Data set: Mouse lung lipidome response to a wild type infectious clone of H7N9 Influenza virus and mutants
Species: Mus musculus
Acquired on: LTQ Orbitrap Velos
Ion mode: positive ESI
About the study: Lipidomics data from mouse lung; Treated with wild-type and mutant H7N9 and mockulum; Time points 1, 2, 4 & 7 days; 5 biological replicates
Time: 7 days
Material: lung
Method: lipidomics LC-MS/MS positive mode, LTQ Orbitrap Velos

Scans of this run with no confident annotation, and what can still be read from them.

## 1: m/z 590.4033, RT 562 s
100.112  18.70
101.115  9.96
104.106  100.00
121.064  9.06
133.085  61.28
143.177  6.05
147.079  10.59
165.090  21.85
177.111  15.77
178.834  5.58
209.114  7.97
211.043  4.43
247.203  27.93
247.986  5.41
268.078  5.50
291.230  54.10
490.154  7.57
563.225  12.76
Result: Fragments with one fitting formula: 121.064 C8H9O+, 104.106 C5H14NO+, 100.112 C6H14N+. Often a marker: 104.106 (choline); isomers are possible. Formula: undetermined. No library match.

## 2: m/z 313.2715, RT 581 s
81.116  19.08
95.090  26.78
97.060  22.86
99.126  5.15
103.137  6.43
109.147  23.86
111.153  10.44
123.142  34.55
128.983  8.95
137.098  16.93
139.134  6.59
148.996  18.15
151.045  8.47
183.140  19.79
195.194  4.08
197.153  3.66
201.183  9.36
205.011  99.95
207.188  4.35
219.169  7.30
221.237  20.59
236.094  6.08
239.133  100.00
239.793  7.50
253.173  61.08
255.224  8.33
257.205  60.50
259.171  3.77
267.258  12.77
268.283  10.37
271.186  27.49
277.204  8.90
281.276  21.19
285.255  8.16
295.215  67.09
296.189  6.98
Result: Tentative composition C19H37O3+. Much of the strong signal is not assigned to this ion.

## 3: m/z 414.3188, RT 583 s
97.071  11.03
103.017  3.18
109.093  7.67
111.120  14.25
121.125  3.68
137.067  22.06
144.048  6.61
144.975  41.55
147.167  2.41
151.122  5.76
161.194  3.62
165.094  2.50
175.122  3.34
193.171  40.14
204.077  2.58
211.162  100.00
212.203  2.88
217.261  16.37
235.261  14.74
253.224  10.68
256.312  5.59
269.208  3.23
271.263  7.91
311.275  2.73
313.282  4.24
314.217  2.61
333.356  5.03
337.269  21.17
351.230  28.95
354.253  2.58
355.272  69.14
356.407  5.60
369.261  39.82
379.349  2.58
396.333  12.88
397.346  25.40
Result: Losses from the precursor: C2H7N to 369.261. Fragments with one fitting formula: 151.122 C9H15N2+. Formula: undetermined. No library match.
